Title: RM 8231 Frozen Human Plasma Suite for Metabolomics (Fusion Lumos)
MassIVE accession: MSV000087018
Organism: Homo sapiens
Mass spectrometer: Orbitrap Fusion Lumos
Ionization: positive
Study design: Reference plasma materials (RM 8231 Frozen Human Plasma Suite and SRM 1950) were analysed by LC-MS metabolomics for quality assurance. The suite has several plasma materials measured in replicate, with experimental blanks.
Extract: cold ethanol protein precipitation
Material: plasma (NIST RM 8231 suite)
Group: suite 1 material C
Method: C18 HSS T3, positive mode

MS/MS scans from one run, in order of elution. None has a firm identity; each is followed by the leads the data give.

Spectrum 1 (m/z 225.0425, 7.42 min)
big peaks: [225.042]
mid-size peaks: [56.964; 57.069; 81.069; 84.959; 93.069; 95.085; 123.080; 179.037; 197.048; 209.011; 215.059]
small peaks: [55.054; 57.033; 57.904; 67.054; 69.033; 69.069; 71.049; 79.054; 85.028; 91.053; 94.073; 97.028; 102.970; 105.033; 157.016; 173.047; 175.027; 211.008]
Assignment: Mass differences fit CO to 197.048, CH2O2 to 179.037. By mass alone: 97.028 C5H5O2+, 93.069 C7H9+, 91.053 C7H7+, 85.028 C4H5O2+, 81.069 C6H9+, 79.054 C6H7+, 71.049 C4H7O+, 69.069 C5H9+, 69.033 C4H5O+, 67.054 C5H7+, 57.069 C4H9+, 57.033 C3H5O+, 55.054 C4H7+.

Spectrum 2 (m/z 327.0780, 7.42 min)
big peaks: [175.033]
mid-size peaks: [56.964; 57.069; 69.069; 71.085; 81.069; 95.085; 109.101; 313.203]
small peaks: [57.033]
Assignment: By mass alone: 109.101 C8H13+, 95.085 C7H11+, 81.069 C6H9+, 71.085 C5H11+, 69.069 C5H9+, 57.069 C4H9+.

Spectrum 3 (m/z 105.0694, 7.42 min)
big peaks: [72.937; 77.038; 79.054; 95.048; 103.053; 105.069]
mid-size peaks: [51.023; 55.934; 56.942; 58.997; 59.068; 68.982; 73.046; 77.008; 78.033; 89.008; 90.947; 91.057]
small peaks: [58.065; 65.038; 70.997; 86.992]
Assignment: Best ion formula, uncertain: C8H9+.
